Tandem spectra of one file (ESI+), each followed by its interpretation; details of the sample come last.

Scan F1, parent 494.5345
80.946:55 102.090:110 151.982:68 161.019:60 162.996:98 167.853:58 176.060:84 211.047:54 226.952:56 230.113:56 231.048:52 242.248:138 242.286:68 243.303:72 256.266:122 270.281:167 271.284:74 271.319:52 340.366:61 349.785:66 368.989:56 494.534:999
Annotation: Not annotated. Elutes at 12.7 min.

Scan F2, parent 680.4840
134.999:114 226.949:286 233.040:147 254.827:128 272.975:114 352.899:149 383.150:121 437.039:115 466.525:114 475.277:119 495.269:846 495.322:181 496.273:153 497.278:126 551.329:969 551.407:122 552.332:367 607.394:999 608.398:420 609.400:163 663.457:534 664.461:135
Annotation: [M+NH4]+ of C42H63O4P; best candidate, uncertain: Tris(2,4-di-tert-butylphenyl)phosphate, CC(C)(C)c1ccc(OP(=O)(Oc2ccc(C(C)(C)C)cc2C(C)(C)C)Oc2ccc(C(C)(C)C)cc2C(C)(C)C)c(C(C)(C)C)c1. This scan alone may not settle the call. (p = 0.70). Elutes at 12.6 min.
Peak formulas, by exact mass: 663.457 C42H64O4P+ (loss of NH3) | 607.394 C38H56O4P+ (loss of C4H11N) | 551.329 C34H48O4P+ | 497.278 C30H42O4P+ | 495.269 C30H40O4P+
Chance of each structure for C42H63O4P [M+NH4]+: Tris(2,4-di-tert-butylphenyl)phosphate, CC(C)(C)c1ccc(OP(=O)(Oc2ccc(C(C)(C)C)cc2C(C)(C)C)Oc2ccc(C(C)(C)C)cc2C(C)(C)C)c(C(C)(C)C)c1 (0.70) | other (0.30)

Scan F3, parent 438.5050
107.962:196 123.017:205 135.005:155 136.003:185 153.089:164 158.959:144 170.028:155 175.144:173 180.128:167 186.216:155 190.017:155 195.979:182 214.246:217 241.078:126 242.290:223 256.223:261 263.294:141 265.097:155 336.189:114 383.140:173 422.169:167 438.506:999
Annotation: Best ion formula, uncertain: C30H64N+. This scan alone may not settle the call. Much of the strong signal is not assigned to this ion. Elutes at 11.5 min.

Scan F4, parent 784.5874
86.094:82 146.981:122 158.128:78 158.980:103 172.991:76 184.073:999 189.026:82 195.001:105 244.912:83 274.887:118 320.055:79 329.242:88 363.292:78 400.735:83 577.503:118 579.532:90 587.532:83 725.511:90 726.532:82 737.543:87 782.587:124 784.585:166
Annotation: C44H83NO8P+; most likely C44H82NO8P as [M+H]+. No structure assigned. Class: Glycerophospholipids. (p = 0.74). Elutes at 10.6 min.
Peak formulas, by exact mass: 784.585 C44H83NO8P+ precursor | 737.543 C43H78O7P+ (loss of CH5NO) | 725.511 C41H74O8P+ (loss of C3H9N) | 579.532 C37H71O4+

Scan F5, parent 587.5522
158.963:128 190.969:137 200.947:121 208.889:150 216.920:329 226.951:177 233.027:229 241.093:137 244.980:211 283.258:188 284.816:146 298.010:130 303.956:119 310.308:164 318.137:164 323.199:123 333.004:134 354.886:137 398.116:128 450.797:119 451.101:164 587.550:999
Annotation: Best ion formula, uncertain: C36H72N2NaO2+. Another ion of the same compound would help confirm this. Much of the strong signal is not assigned to this ion. Elutes at 11.9 min.

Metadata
Sample origin: Homo sapiens
Mass spectrometer: maXis
Preparation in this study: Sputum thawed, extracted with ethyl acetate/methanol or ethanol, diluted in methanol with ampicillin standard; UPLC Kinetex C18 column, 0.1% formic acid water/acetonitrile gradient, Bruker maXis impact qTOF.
Material: mouth rinse
Method: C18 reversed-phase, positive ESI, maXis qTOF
Title: Cross Sectional CF Sputum Samples
